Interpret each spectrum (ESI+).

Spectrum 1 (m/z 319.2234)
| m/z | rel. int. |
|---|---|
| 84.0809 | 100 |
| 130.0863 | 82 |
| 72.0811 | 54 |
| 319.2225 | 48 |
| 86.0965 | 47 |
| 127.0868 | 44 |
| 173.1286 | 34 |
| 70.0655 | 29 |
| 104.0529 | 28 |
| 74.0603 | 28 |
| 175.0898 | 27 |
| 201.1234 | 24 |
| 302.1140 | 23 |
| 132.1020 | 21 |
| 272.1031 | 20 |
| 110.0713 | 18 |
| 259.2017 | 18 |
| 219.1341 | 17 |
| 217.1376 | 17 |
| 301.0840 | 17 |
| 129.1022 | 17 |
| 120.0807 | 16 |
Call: Ion C15H31N2O5+, likely [M+H]+ of C15H30N2O5; structure open. Confidence 0.74. Elutes at 1.4 min.
Peak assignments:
- 70.0655 C4H8N+
- 72.0811 C4H10N+
- 74.0603 C3H8NO+
- 84.0809 C5H10N+
- 86.0965 C5H12N+
- 120.0807 C8H10N+
- 127.0868 C6H11N2O+
- 129.1022 C6H13N2O+
- 130.0863 C6H12NO2+
- 132.1020 C6H14NO2+
- 173.1286 C8H17N2O2+
- 201.1234 C9H17N2O3+
- 219.1341 C9H19N2O4+
- 259.2017 C13H27N2O3+ loss of C2H4O2
- 319.2225 C15H31N2O5+ (precursor)
Chance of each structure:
- Pegvaliase, COCCOCCCCCC(=O)NCCCCC(N)C(=O)O as [M+H]+, p=0.08
- Glu-C10:0, CCCCCCCCCC(=O)NC(CCC(=O)O)C(=O)O as [M+NH4]+, p=0.03
- none of these, p=0.89

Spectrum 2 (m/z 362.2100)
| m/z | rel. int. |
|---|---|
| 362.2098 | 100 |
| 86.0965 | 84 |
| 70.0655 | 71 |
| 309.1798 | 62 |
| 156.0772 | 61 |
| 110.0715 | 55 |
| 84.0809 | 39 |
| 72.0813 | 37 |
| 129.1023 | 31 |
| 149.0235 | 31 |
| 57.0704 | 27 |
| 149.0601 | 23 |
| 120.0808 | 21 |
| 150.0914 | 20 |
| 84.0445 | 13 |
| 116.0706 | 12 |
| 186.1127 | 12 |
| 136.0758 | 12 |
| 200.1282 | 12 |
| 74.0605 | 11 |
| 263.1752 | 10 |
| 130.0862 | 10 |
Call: Ion formula probably C19H28N3O4+. Confidence 0.68. Elutes at 1.4 min.
Peak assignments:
- 57.0704 C4H9+
- 70.0655 C4H8N+
- 72.0813 C4H10N+
- 74.0605 C3H8NO+
- 84.0445 C4H6NO+
- 84.0809 C5H10N+
- 86.0965 C5H12N+
- 110.0715 C5H8N3+
- 116.0706 C5H10NO2+
- 120.0808 C8H10N+
- 129.1023 C6H13N2O+
- 130.0862 C6H12NO2+
- 136.0758 C8H10NO+
- 149.0235 C8H5O3+
- 149.0601 C9H9O2+
- 150.0914 C9H12NO+
- 156.0772 C6H10N3O2+
- 186.1127 C9H16NO3+
- 200.1282 C10H18NO3+
- 263.1752 C15H23N2O2+ loss of C4H5NO2
- 309.1798 C16H25N2O4+ loss of C3H3N
- 362.2098 C19H28N3O4+ (precursor)

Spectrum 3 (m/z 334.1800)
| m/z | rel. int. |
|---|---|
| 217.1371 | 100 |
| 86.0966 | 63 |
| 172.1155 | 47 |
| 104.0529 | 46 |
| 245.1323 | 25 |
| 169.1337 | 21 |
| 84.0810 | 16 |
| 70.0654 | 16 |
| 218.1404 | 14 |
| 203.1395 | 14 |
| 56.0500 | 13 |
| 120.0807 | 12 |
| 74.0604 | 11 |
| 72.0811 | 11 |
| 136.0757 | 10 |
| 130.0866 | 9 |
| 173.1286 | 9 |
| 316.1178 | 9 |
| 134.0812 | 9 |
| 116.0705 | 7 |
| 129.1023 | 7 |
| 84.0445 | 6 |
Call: Tentatively Met-Leu-Ala, CSCCC(N)C(=O)NC(CC(C)C)C(=O)NC(C)C(=O)O or a related isomer (C14H27N3O4S, [M+H]+). Confidence 0.51. Elutes at 1.5 min.
Peak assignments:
- 56.0500 C3H6N+
- 70.0654 C4H8N+
- 72.0811 C4H10N+
- 74.0604 C3H8NO+
- 84.0445 C4H6NO+
- 84.0810 C5H10N+
- 86.0966 C5H12N+
- 104.0529 C4H10NS+
- 116.0705 C5H10NO2+
- 120.0807 C8H10N+
- 129.1023 C6H13N2O+
- 130.0866 C6H12NO2+
- 134.0812 C5H12NO3+
- 136.0757 C8H10NO+
- 169.1337 C9H17N2O+
- 172.1155 C9H18NS+
- 173.1286 C8H17N2O2+
- 203.1395 C9H19N2O3+
- 217.1371 C10H21N2OS+
- 245.1323 C11H21N2O2S+ loss of C3H7NO2
Chance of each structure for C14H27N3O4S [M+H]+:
- Met-Leu-Ala, CSCCC(N)C(=O)NC(CC(C)C)C(=O)NC(C)C(=O)O, p=0.14
- Met-Ile-Ala, CCC(C)C(NC(=O)C(N)CCSC)C(=O)NC(C)C(=O)O, p=0.09
- none of these, p=0.77

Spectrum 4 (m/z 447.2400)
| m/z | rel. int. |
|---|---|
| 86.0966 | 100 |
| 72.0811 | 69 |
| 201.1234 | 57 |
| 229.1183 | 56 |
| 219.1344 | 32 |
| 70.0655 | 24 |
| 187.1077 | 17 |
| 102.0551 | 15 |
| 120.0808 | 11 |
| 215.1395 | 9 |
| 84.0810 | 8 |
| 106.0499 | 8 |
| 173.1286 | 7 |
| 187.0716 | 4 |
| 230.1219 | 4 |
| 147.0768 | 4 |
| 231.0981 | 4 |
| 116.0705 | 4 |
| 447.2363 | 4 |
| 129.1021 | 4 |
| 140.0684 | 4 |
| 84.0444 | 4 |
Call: Ion C19H35N4O8+, likely [M+H]+ of C19H34N4O8; structure open. Confidence 0.82. Elutes at 1.6 min.
Peak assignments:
- 70.0655 C4H8N+
- 72.0811 C4H10N+
- 84.0810 C5H10N+
- 86.0966 C5H12N+
- 102.0551 C4H8NO2+
- 106.0499 C3H8NO3+
- 120.0808 C8H10N+
- 173.1286 C8H17N2O2+
- 187.0716 C7H11N2O4+
- 187.1077 C8H15N2O3+
- 201.1234 C9H17N2O3+
- 215.1395 C10H19N2O3+
- 219.1344 C9H19N2O4+
- 229.1183 C10H17N2O4+

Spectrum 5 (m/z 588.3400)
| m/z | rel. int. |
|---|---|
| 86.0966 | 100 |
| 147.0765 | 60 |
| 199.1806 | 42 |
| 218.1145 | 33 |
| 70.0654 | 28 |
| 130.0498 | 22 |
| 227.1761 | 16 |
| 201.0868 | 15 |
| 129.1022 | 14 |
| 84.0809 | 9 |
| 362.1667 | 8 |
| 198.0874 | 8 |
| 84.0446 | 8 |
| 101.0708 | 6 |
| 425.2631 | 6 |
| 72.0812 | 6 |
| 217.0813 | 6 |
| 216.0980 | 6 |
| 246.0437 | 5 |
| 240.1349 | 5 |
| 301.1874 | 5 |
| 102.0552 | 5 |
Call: Ion C25H46N7O9+, likely [M+H]+ of C25H45N7O9; structure open. Confidence 0.89. Elutes at 1.6 min.
Peak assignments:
- 70.0654 C4H8N+
- 72.0812 C4H10N+
- 84.0446 C4H6NO+
- 84.0809 C5H10N+
- 86.0966 C5H12N+
- 101.0708 C4H9N2O+
- 102.0552 C4H8NO2+
- 129.1022 C6H13N2O+
- 130.0498 C5H8NO3+
- 147.0765 C5H11N2O3+
- 198.0874 C8H12N3O3+
- 199.1806 C11H23N2O+
- 201.0868 C8H13N2O4+
- 217.0813 C8H13N2O5+
- 227.1761 C12H23N2O2+
- 240.1349 C11H18N3O3+
- 301.1874 C13H25N4O4+
- 362.1667 C13H24N5O7+

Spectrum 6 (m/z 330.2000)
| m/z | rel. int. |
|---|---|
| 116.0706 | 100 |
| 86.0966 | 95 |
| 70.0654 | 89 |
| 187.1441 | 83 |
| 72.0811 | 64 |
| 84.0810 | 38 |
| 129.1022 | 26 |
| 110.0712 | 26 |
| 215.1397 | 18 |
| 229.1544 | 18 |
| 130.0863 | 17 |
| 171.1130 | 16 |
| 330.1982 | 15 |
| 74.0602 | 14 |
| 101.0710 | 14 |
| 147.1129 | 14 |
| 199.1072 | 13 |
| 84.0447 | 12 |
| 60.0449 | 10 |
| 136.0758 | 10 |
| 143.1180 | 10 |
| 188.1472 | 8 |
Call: Ion C15H28N3O5+, likely [M+H]+ of C15H27N3O5; structure open. Confidence 0.99. Elutes at 1.6 min.
Peak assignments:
- 60.0449 C2H6NO+
- 70.0654 C4H8N+
- 72.0811 C4H10N+
- 74.0602 C3H8NO+
- 84.0447 C4H6NO+
- 84.0810 C5H10N+
- 86.0966 C5H12N+
- 101.0710 C4H9N2O+
- 110.0712 C5H8N3+
- 116.0706 C5H10NO2+
- 129.1022 C6H13N2O+
- 130.0863 C6H12NO2+
- 136.0758 C8H10NO+
- 143.1180 C7H15N2O+
- 147.1129 C6H15N2O2+
- 171.1130 C8H15N2O2+
- 187.1441 C9H19N2O2+
- 199.1072 C9H15N2O3+
- 215.1397 C10H19N2O3+
- 229.1544 C11H21N2O3+
Chance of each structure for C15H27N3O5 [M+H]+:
- Thr-Ile-Pro, CCC(C)C(NC(=O)C(N)C(C)O)C(=O)N1CCCC1C(=O)O, p=0.10
- Thr-Leu-Pro, CC(C)CC(NC(=O)C(N)C(C)O)C(=O)N1CCCC1C(=O)O, p=0.07
- none of these, p=0.83

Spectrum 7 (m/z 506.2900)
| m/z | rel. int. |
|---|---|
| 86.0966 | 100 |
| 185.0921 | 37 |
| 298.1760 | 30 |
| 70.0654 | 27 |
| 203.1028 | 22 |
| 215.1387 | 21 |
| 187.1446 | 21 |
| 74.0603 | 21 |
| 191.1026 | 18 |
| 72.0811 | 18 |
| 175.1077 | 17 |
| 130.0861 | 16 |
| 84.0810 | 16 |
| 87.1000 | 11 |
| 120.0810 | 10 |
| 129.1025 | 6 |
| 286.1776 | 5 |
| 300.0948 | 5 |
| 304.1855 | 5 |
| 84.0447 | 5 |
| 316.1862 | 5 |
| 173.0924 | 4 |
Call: Fragments with one fitting formula: 120.0810 C8H10N+, 86.0966 C5H12N+, 84.0810 C5H10N+, 84.0447 C4H6NO+, 74.0603 C3H8NO+, 72.0811 C4H10N+, 70.0654 C4H8N+. Often a marker: 86.0966 (leucine or isoleucine immonium), 84.0810 (lysine or pipecolate immonium), 70.0654 (proline immonium); isomers are possible. Formula: undetermined. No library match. Elutes at 1.6 min.

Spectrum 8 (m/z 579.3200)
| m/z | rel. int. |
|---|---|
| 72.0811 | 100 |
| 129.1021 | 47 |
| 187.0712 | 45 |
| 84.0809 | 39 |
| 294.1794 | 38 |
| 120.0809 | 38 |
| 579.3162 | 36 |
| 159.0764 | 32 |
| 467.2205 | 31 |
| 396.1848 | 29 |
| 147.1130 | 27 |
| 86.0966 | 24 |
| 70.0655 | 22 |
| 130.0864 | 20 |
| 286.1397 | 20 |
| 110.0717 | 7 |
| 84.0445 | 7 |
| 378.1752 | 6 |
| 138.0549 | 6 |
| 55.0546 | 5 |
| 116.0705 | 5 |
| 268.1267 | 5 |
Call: Fragments with one fitting formula: 120.0809 C8H10N+, 86.0966 C5H12N+, 84.0809 C5H10N+, 84.0445 C4H6NO+, 72.0811 C4H10N+, 70.0655 C4H8N+, 55.0546 C4H7+. Often a marker: 120.0809 (phenylalanine immonium), 86.0966 (leucine or isoleucine immonium), 84.0809 (lysine or pipecolate immonium); isomers are possible. Formula: undetermined. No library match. Elutes at 1.6 min.

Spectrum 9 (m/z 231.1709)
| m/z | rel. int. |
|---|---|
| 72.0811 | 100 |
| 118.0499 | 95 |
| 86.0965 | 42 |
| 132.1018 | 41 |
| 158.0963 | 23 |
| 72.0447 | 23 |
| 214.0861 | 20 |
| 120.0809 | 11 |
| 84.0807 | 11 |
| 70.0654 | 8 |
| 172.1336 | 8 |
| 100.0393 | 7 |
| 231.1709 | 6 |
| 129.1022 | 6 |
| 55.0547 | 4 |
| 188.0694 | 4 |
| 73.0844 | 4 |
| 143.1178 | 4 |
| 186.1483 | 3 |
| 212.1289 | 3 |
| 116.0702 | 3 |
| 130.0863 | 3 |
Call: Fragments with one fitting formula: 158.0963 C11H12N+, 118.0499 C4H8NO3+, 100.0393 C4H6NO2+, 86.0965 C5H12N+, 84.0807 C5H10N+, 72.0811 C4H10N+, 72.0447 C3H6NO+, 70.0654 C4H8N+. Often a marker: 86.0965 (leucine or isoleucine immonium); isomers are possible. Candidate ion formulas, none certain: C11H23N2O3+ (81% of fragment height). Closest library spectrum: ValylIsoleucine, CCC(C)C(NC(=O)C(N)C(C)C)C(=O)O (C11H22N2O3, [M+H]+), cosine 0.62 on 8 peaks; too weak to name it. Elutes at 1.8 min.

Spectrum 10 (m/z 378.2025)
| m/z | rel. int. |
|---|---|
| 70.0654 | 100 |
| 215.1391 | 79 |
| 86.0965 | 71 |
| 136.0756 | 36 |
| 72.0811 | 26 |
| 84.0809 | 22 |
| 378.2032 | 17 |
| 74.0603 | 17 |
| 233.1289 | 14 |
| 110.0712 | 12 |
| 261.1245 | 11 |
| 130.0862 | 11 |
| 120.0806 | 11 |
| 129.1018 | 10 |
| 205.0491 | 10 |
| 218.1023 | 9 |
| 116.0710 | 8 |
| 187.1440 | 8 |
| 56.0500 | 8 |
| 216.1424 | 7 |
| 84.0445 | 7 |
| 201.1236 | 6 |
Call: Tentatively Tyr-Pro-Val, CC(C)C(NC(=O)C1CCCN1C(=O)C(N)Cc1ccc(O)cc1)C(=O)O or a related isomer (C19H27N3O5, [M+H]+). Confidence 0.63. Elutes at 1.8 min.
Peak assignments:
- 56.0500 C3H6N+
- 70.0654 C4H8N+
- 72.0811 C4H10N+
- 74.0603 C3H8NO+
- 84.0445 C4H6NO+
- 84.0809 C5H10N+
- 86.0965 C5H12N+
- 110.0712 C5H8N3+
- 116.0710 C5H10NO2+
- 120.0806 C8H10N+
- 129.1018 C6H13N2O+
- 130.0862 C6H12NO2+
- 136.0756 C8H10NO+
- 187.1440 C9H19N2O2+
- 201.1236 C9H17N2O3+
- 205.0491 C11H9O4+
- 215.1391 C10H19N2O3+
- 218.1023 C9H16NO5+
- 233.1289 C13H17N2O2+
- 261.1245 C14H17N2O3+
- 378.2032 C19H28N3O5+ (precursor)
Chance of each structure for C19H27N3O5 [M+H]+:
- Tyr-Pro-Val, CC(C)C(NC(=O)C1CCCN1C(=O)C(N)Cc1ccc(O)cc1)C(=O)O, p=0.63
- Pro-Tyr-Val, CC(C)C(NC(=O)C(Cc1ccc(O)cc1)NC(=O)C1CCCN1)C(=O)O, p=0.03
- none of these, p=0.34

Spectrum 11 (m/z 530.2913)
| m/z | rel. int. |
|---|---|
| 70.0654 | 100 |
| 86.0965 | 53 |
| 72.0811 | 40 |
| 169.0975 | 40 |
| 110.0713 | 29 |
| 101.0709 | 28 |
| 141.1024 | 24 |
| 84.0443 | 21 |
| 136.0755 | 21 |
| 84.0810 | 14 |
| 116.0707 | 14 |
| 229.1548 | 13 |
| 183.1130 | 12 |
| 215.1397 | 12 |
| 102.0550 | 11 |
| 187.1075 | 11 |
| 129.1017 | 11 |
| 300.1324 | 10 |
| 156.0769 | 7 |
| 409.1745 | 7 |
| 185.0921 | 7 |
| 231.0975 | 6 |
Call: Fragments with one fitting formula: 116.0707 C5H10NO2+, 102.0550 C4H8NO2+, 101.0709 C4H9N2O+, 86.0965 C5H12N+, 84.0810 C5H10N+, 84.0443 C4H6NO+, 72.0811 C4H10N+, 70.0654 C4H8N+. Often a marker: 86.0965 (leucine or isoleucine immonium), 84.0443 (glutamate or glutamine fragment), 70.0654 (proline immonium); isomers are possible. Formula: undetermined. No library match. Elutes at 1.9 min.

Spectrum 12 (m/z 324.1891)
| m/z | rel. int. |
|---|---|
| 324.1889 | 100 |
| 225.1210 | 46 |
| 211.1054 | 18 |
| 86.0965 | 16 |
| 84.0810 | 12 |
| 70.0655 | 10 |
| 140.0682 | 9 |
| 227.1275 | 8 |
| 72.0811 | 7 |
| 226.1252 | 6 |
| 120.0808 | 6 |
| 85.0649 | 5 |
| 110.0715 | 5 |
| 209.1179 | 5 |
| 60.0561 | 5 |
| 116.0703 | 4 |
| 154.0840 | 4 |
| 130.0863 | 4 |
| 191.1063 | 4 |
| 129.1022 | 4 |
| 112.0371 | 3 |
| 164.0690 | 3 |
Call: Ion formula probably C14H27N3NaO4+. Confidence 0.50. Elutes at 1.9 min.
Peak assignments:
- 70.0655 C4H8N+
- 72.0811 C4H10N+
- 84.0810 C5H10N+
- 85.0649 C5H9O+
- 86.0965 C5H12N+
- 110.0715 C5H8N3+
- 112.0371 C3H7NNaO2+
- 116.0703 C5H10NO2+
- 120.0808 C8H10N+
- 129.1022 C6H13N2O+
- 130.0863 C6H12NO2+
- 140.0682 C5H11NNaO2+
- 154.0840 C6H13NNaO2+
- 164.0690 C7H11NNaO2+
- 191.1063 C12H15O2+
- 209.1179 C12H17O3+
- 211.1054 C8H16N2NaO3+
- 225.1210 C9H18N2NaO3+ loss of C5H9NO
- 324.1889 C14H27N3NaO4+ (precursor)

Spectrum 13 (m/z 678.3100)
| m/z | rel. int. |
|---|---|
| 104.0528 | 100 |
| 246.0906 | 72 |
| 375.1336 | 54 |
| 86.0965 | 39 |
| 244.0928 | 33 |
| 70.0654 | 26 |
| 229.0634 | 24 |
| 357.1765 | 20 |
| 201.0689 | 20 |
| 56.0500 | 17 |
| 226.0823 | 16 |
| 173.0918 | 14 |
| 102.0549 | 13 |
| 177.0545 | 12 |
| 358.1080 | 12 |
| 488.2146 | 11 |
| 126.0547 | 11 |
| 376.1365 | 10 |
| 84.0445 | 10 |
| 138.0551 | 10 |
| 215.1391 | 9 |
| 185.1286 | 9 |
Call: Ion formula probably C28H45N7NaO11+. This ion alone may not settle the call. Confidence 0.65. Elutes at 1.9 min.
Peak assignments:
- 56.0500 C3H6N+
- 70.0654 C4H8N+
- 84.0445 C4H6NO+
- 86.0965 C5H12N+
- 102.0549 C4H8NO2+
- 126.0547 C6H8NO2+
- 138.0551 C7H8NO2+
- 173.0918 C7H13N2O3+
- 177.0545 C10H9O3+
- 185.1286 C9H17N2O2+
- 375.1336 C10H23N4O11+

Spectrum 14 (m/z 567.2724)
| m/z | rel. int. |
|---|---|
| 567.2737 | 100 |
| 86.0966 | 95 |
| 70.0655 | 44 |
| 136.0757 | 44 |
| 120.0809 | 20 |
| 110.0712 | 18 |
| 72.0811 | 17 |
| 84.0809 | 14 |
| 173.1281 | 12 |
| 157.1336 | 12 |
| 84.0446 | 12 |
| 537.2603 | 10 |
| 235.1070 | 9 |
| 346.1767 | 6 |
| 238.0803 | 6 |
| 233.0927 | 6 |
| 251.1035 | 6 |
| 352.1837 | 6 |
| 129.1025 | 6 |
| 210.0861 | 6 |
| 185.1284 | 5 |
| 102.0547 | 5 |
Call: Mass differences fit CH2O to 537.2603. Fragments with one fitting formula: 120.0809 C8H10N+, 102.0547 C4H8NO2+, 86.0966 C5H12N+, 84.0809 C5H10N+, 84.0446 C4H6NO+, 72.0811 C4H10N+, 70.0655 C4H8N+. Often a marker: 120.0809 (phenylalanine immonium), 86.0966 (leucine or isoleucine immonium), 70.0655 (proline immonium); isomers are possible. Formula: undetermined. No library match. Elutes at 1.9 min.

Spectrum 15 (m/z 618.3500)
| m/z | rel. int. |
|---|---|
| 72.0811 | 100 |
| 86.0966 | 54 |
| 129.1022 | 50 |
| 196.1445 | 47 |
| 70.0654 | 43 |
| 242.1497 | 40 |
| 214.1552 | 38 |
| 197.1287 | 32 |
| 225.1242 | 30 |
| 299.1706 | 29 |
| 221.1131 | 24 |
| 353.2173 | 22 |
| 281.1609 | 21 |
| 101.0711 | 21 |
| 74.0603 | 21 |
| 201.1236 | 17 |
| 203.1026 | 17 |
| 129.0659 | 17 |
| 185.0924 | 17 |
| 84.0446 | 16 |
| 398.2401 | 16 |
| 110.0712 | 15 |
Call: Fragments with one fitting formula: 101.0711 C4H9N2O+, 86.0966 C5H12N+, 84.0446 C4H6NO+, 74.0603 C3H8NO+, 72.0811 C4H10N+, 70.0654 C4H8N+. Often a marker: 86.0966 (leucine or isoleucine immonium), 84.0446 (glutamate or glutamine fragment), 70.0654 (proline immonium); isomers are possible. Candidate ion formulas, none certain: C31H48N5O8+ (100% of fragment height). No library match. Elutes at 1.9 min.

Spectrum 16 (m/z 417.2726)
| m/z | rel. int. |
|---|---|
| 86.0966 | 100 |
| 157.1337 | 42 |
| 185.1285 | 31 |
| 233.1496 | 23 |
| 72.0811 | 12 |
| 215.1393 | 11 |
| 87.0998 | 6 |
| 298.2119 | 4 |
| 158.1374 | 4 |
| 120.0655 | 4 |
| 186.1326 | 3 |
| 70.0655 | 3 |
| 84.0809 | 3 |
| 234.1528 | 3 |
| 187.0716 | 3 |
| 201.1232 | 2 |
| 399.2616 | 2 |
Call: Fragments with one fitting formula: 86.0966 C5H12N+, 72.0811 C4H10N+. Often a marker: 86.0966 (leucine or isoleucine immonium); isomers are possible. Candidate ion formulas, none certain: C24H37N2O4+ (87% of fragment height). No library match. Elutes at 2.0 min.

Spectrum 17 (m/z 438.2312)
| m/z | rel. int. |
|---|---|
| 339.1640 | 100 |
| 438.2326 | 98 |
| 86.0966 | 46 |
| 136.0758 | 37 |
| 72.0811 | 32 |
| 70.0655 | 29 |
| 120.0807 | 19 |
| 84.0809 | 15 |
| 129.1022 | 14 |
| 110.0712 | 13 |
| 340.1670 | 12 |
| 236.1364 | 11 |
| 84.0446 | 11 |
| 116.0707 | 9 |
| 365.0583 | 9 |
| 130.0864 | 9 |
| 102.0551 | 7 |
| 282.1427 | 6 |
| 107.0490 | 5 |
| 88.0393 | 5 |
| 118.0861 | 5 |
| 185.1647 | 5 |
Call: Ion formula probably C18H33N5NaO6+. Confidence 0.54. Elutes at 2.1 min.
Peak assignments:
- 70.0655 C4H8N+
- 72.0811 C4H10N+
- 84.0446 C4H6NO+
- 84.0809 C5H10N+
- 86.0966 C5H12N+
- 88.0393 C3H6NO2+
- 102.0551 C4H8NO2+
- 107.0490 C7H7O+
- 110.0712 C5H8N3+
- 116.0707 C5H10NO2+
- 118.0861 C5H12NO2+
- 120.0807 C8H10N+
- 129.1022 C6H13N2O+
- 130.0864 C6H12NO2+
- 136.0758 C8H10NO+
- 185.1647 C10H21N2O+
- 438.2326 C18H33N5NaO6+ (precursor)

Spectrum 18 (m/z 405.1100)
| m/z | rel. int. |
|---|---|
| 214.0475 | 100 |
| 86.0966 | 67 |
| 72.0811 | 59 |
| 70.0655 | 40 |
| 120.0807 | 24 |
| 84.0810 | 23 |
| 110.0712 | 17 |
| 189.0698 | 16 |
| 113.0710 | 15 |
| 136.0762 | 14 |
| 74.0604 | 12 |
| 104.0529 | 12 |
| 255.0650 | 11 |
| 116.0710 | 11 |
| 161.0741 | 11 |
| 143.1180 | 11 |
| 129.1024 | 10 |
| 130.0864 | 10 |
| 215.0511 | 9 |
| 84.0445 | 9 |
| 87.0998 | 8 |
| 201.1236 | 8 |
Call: Fragments with one fitting formula: 120.0807 C8H10N+, 116.0710 C5H10NO2+, 113.0710 C5H9N2O+, 86.0966 C5H12N+, 84.0810 C5H10N+, 84.0445 C4H6NO+, 74.0604 C3H8NO+, 72.0811 C4H10N+, 70.0655 C4H8N+. Often a marker: 120.0807 (phenylalanine immonium), 86.0966 (leucine or isoleucine immonium), 84.0810 (lysine or pipecolate immonium); isomers are possible. Candidate ion formulas, none certain: C19H21N2O6S+ (95% of fragment height). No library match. Elutes at 2.1 min.

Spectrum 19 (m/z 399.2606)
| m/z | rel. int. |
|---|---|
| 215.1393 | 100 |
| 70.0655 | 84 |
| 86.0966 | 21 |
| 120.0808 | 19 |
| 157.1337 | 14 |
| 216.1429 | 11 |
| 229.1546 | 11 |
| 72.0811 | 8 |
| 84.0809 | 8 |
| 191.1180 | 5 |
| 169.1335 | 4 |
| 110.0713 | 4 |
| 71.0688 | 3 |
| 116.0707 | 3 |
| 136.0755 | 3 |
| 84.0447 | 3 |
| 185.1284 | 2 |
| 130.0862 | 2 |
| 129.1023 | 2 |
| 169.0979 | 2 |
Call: Tentatively CCC(C)C(NC(=O)C1CCCN1C(=O)C(NC(=O)C(C)N)C(C)C)C(=O)O or a related isomer (C19H34N4O5, [M+H]+). Confidence 0.52. Elutes at 2.1 min.
Peak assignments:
- 70.0655 C4H8N+
- 72.0811 C4H10N+
- 84.0809 C5H10N+
- 86.0966 C5H12N+
- 120.0808 C8H10N+
- 157.1337 C8H17N2O+
- 191.1180 C11H15N2O+
- 215.1393 C10H19N2O3+
- 229.1546 C11H21N2O3+
Chance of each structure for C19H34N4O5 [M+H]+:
- CCC(C)C(NC(=O)C1CCCN1C(=O)C(NC(=O)C(C)N)C(C)C)C(=O)O, p=0.12
- CCC(C)C(NC(=O)C1CCCN1C(=O)C(C)NC(=O)C(N)C(C)C)C(=O)O (in silico), p=0.04
- none of these, p=0.84

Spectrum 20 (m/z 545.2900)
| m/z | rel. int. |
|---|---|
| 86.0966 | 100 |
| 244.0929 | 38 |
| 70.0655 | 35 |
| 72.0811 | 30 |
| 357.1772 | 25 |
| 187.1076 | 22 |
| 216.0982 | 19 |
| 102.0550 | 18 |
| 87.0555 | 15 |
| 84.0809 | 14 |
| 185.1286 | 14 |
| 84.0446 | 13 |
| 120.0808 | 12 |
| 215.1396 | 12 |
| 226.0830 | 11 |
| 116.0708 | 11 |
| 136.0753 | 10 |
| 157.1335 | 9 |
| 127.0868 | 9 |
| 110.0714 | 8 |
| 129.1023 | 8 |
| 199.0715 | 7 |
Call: Fragments with one fitting formula: 120.0808 C8H10N+, 116.0708 C5H10NO2+, 102.0550 C4H8NO2+, 87.0555 C3H7N2O+, 86.0966 C5H12N+, 84.0809 C5H10N+, 84.0446 C4H6NO+, 72.0811 C4H10N+, 70.0655 C4H8N+. Often a marker: 86.0966 (leucine or isoleucine immonium), 70.0655 (proline immonium); isomers are possible. Formula: undetermined. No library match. Elutes at 2.1 min.

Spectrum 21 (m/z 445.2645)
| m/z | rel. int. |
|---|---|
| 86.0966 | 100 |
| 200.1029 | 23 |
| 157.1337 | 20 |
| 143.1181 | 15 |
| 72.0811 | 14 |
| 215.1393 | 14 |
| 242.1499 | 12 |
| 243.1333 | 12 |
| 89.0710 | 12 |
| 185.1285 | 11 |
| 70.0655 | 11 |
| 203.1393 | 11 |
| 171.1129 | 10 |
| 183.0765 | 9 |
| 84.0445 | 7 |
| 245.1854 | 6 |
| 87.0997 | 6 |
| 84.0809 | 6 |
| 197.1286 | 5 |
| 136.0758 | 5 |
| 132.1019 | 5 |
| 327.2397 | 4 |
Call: Ion C20H37N4O7+, likely [M+H]+ of C20H36N4O7; structure open. This scan alone may not settle the call. Confidence 0.80. Elutes at 2.2 min.
Peak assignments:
- 70.0655 C4H8N+
- 72.0811 C4H10N+
- 84.0445 C4H6NO+
- 84.0809 C5H10N+
- 86.0966 C5H12N+
- 89.0710 C3H9N2O+
- 132.1019 C6H14NO2+
- 136.0758 C8H10NO+
- 143.1181 C7H15N2O+
- 157.1337 C8H17N2O+
- 171.1129 C8H15N2O2+
- 183.0765 C8H11N2O3+
- 185.1285 C9H17N2O2+
- 197.1286 C10H17N2O2+
- 200.1029 C8H14N3O3+
- 203.1393 C9H19N2O3+
- 215.1393 C10H19N2O3+
- 242.1499 C11H20N3O3+
- 243.1333 C11H19N2O4+
- 245.1854 C12H25N2O3+
- 327.2397 C16H31N4O3+

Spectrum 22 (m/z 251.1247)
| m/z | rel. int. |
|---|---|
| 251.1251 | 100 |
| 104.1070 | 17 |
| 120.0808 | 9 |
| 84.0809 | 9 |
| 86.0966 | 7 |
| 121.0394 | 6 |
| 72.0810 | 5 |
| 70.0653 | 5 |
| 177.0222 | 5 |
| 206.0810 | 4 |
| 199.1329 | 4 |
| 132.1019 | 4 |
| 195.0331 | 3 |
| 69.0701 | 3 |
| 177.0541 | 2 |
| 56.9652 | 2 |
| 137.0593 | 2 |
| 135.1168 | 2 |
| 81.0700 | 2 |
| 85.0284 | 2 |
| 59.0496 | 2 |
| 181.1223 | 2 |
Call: Fragments with one fitting formula: 135.1168 C10H15+, 104.1070 C5H14NO+, 86.0966 C5H12N+, 85.0284 C4H5O2+, 84.0809 C5H10N+, 81.0700 C6H9+, 72.0810 C4H10N+, 70.0653 C4H8N+, 69.0701 C5H9+, 59.0496 C3H7O+. Often a marker: 104.1070 (choline), 86.0966 (leucine or isoleucine immonium), 84.0809 (lysine or pipecolate immonium); isomers are possible. Formula: undetermined. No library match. Elutes at 2.2 min.

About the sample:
Organism or sample type: Mus musculus
Mass spectrometer: Q Exactive
Preparation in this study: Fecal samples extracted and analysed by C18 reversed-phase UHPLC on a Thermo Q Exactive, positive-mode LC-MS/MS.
This injection: treatment: sleep disruption; latitude and longitude as deposited: 42.06 N, 87.67 W; medium: regular chow diet; material: feces; time: day 4 of sleep disruption; method: C18 RP UHPLC, Q Exactive, positive mode; strain: C57BL/6N
Study: ONR MouseStudy
Accession: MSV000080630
